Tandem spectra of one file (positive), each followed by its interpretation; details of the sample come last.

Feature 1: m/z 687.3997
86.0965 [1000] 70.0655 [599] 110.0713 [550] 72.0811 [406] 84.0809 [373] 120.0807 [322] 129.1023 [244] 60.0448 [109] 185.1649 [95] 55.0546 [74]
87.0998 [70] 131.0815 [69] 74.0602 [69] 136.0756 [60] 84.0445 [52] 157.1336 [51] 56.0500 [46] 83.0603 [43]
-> Fragments with one fitting formula: 157.1336 C8H17N2O+, 136.0756 C8H10NO+, 131.0815 C5H11N2O2+, 129.1023 C6H13N2O+, 120.0807 C8H10N+, 110.0713 C5H8N3+, 86.0965 C5H12N+, 84.0809 C5H10N+, 84.0445 C4H6NO+, 74.0602 C3H8NO+, 72.0811 C4H10N+, 70.0655 C4H8N+, 60.0448 C2H6NO+, 55.0546 C4H7+. Commonly read as 120.0807 (phenylalanine immonium), 110.0713 (histidine immonium), 86.0965 (leucine or isoleucine immonium), though other structures fit. No confident formula. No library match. It comes off at 4.5 min.

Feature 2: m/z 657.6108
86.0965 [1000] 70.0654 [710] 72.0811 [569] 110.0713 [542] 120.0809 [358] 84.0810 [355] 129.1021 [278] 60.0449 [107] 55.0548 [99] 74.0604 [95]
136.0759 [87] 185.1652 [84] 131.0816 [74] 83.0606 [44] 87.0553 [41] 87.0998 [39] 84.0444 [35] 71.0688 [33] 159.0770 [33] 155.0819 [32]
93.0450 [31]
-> Fragments with one fitting formula: 136.0759 C8H10NO+, 131.0816 C5H11N2O2+, 129.1021 C6H13N2O+, 120.0809 C8H10N+, 110.0713 C5H8N3+, 86.0965 C5H12N+, 84.0810 C5H10N+, 74.0604 C3H8NO+, 72.0811 C4H10N+, 70.0654 C4H8N+, 60.0449 C2H6NO+, 55.0548 C4H7+. Commonly read as 120.0809 (phenylalanine immonium), 110.0713 (histidine immonium), 86.0965 (leucine or isoleucine immonium), though other structures fit. No confident formula. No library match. It comes off at 4.5 min.

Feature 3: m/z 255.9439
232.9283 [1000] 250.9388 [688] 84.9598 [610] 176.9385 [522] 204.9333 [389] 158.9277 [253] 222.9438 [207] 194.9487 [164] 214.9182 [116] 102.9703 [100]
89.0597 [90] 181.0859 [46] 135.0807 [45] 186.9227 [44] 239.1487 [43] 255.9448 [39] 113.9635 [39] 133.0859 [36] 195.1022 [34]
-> Reads as inorganic or metal-containing ion. Confidence 0.80. It comes off at 4.5 min.

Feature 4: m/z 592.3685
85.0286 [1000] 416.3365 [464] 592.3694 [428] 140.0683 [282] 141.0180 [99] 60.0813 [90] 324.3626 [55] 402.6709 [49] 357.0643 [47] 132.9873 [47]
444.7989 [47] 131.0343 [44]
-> C29H54NO11+; most likely C29H53NO11 as [M+H]+. No structure assigned. This scan alone may not settle the call. Confidence 0.78. It comes off at 4.5 min.
Annotated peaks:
60.0813 C3H10N+
85.0286 C4H5O2+
131.0343 C5H7O4+
141.0180 C6H5O4+
324.3626 C22H46N+
416.3365 C23H46NO5+ loss of C6H8O6
592.3694 C29H54NO11+ precursor
Structure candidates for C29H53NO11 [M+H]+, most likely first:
C[N+](C)(C)CC(CC(=O)[O-])OC(=O)CCCCCCCCCCCCCCCOC1OC(C(=O)O)C(O)C(O)C1O (in silico) (0.12)
other (0.88)

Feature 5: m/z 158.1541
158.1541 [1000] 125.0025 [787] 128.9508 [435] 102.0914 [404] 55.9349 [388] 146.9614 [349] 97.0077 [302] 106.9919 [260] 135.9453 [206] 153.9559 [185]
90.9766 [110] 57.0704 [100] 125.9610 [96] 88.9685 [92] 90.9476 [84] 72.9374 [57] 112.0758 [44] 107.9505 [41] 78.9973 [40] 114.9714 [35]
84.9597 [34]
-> C9H20NO+; most likely C9H19NO as [M+H]+. No structure assigned. Much of the strong signal is not assigned to this ion. It comes off at 4.5 min.

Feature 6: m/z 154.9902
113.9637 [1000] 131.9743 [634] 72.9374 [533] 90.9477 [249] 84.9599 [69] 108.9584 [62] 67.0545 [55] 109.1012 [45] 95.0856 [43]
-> Reads as inorganic or metal-containing ion. Confidence 0.80. It comes off at 4.6 min.

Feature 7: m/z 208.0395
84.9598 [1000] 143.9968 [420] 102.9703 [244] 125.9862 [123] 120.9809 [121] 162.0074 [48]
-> Likely calcium adduct ion: CaC7H10N3O2+. Confidence 0.80. It comes off at 4.6 min.

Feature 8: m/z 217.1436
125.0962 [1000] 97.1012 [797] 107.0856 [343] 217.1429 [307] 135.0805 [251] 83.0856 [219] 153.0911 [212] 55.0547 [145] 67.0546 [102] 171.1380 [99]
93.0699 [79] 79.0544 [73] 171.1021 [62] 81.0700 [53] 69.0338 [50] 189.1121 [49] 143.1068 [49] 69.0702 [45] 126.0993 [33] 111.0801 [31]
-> Tentatively azelaic acid monoethyl ester, CCOC(=O)CCCCCCCC(=O)O (C11H20O4, [M+H]+). Confidence 0.54. It comes off at 4.6 min.
Annotated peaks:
55.0547 C4H7+ loss of C7H14O4
67.0546 C5H7+ loss of C6H14O4
69.0338 C4H5O+ loss of C7H16O3
69.0702 C5H9+ loss of C6H12O4
79.0544 C6H7+ loss of C5H14O4
81.0700 C6H9+ loss of C5H12O4
83.0856 C6H11+ loss of C5H10O4
93.0699 C7H9+ loss of C4H12O4
97.1012 C7H13+ loss of C4H8O4
107.0856 C8H11+ loss of C3H10O4
125.0962 C8H13O+ loss of C3H8O3
135.0805 C9H11O+ loss of C2H10O3
143.1068 C8H15O2+ loss of C3H6O2
153.0911 C9H13O2+ loss of C2H8O2
171.1021 C9H15O3+ loss of C2H6O
171.1380 C10H19O2+ loss of CH2O2
189.1121 C9H17O4+ loss of C2H4
217.1429 C11H21O4+ precursor
Structure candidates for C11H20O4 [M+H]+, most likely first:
azelaic acid monoethyl ester, CCOC(=O)CCCCCCCC(=O)O (0.54)
Undecanedioic acid, O=C(O)CCCCCCCCCC(=O)O (0.03)
other (0.43)

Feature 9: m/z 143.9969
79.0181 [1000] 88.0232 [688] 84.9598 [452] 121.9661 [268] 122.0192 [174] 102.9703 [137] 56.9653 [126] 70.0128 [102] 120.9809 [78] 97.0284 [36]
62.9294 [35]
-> Reads as inorganic or metal-containing ion. This scan alone may not settle the call. Confidence 0.78. It comes off at 4.6 min.

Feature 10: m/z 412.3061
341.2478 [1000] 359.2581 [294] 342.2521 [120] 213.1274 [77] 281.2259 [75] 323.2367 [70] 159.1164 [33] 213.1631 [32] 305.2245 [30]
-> Tentatively Norcholic acid, CC(CC(=O)O)C1CCC2C3C(O)CC4CC(O)CCC4(C)C3CC(O)C12C (C23H38O5, [M+NH4]+). Class: Steroids and steroid derivatives. Confidence 0.63. It comes off at 4.6 min.
Annotated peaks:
213.1274 C15H17O+ loss of C8H25NO4
281.2259 C21H29+ loss of C2H13NO5
323.2367 C23H31O+ loss of H11NO4
341.2478 C23H33O2+ loss of H9NO3
359.2581 C23H35O3+ loss of 2 H2O + NH3
Structure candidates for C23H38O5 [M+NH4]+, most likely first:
Norcholic acid, CC(CC(=O)O)C1CCC2C3C(O)CC4CC(O)CCC4(C)C3CC(O)C12C (0.63)
Noravicholic acid, CC(CC(=O)O)C1C(O)CC2C3C(O)CC4CC(O)CCC4(C)C3CCC21C (0.08)
CC(CCC(=O)O)C1CCC2C1C(O)CC1C2C(O)CC2CC(O)CCC21C (0.05)
CC12CCC(O)CC1CC(O)C1C2CC(O)C2(C)C(CCCC(=O)O)CCC12 (0.03)
CC(CCC(=O)O)C1CCC2C3C(O)CC4CC(O)CCC4C3CC(O)C12C (0.03)
other (0.18)

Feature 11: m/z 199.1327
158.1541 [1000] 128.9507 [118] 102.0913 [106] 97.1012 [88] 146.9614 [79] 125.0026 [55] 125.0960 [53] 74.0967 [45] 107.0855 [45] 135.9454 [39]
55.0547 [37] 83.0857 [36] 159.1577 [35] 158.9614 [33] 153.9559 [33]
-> Ion formula C11H19O3+; adduct and structure open. This scan alone may not settle the call. Much of the strong signal is not assigned to this ion. It comes off at 4.6 min.

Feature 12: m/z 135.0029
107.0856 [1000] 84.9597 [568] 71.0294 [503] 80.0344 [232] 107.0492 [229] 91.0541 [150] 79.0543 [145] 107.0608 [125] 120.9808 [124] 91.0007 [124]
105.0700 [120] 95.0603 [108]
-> No confident formula. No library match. It comes off at 4.6 min.

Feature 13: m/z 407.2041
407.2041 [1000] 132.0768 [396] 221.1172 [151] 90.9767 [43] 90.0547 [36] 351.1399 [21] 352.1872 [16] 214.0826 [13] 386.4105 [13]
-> Fragments with one fitting formula: 90.0547 C3H8NO2+. No confident formula. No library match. It comes off at 4.6 min.

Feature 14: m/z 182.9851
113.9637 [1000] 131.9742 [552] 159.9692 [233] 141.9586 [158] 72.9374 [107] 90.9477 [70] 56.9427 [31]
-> Reads as inorganic or metal-containing ion. Confidence 0.80. It comes off at 4.6 min.

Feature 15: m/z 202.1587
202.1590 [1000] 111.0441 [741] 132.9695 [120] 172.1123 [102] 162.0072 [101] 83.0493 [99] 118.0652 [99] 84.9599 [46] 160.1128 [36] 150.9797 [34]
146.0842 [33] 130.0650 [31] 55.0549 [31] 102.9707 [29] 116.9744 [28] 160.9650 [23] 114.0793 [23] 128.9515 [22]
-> Tentative composition C14H20N+. This scan alone may not settle the call. It comes off at 4.6 min.

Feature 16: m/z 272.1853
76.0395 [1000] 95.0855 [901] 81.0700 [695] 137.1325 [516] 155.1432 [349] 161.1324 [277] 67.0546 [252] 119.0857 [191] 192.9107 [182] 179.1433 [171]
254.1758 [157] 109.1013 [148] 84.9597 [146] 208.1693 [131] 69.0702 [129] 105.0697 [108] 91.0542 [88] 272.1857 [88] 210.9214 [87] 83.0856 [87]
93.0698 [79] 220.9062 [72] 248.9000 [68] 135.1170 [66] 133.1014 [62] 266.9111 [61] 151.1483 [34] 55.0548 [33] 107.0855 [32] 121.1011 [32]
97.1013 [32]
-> Tentatively the lipid FA 12:1;O amide of glycine (C14H25NO4, [M+H]+). Confidence 0.64. It comes off at 4.7 min.
Annotated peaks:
67.0546 C5H7+
69.0702 C5H9+
76.0395 C2H6NO2+ loss of C12H20O2
81.0700 C6H9+ loss of C8H17NO4
83.0856 C6H11+ loss of C8H15NO4
91.0542 C7H7+ loss of C7H19NO4
93.0698 C7H9+ loss of C7H17NO4
95.0855 C7H11+ loss of C7H15NO4
105.0697 C8H9+ loss of C6H17NO4
109.1013 C8H13+ loss of C6H13NO4
119.0857 C9H11+ loss of C5H15NO4
133.1014 C10H13+ loss of C4H13NO4
135.1170 C10H15+ loss of C4H11NO4
137.1325 C10H17+ loss of C4H9NO4
155.1432 C10H19O+ loss of C4H7NO3
161.1324 C12H17+ loss of C2H9NO4
179.1433 C12H19O+ loss of C2H7NO3
208.1693 C13H22NO+ loss of CH2O2 + H2O
254.1758 C14H24NO3+ loss of H2O
272.1857 C14H26NO4+ precursor
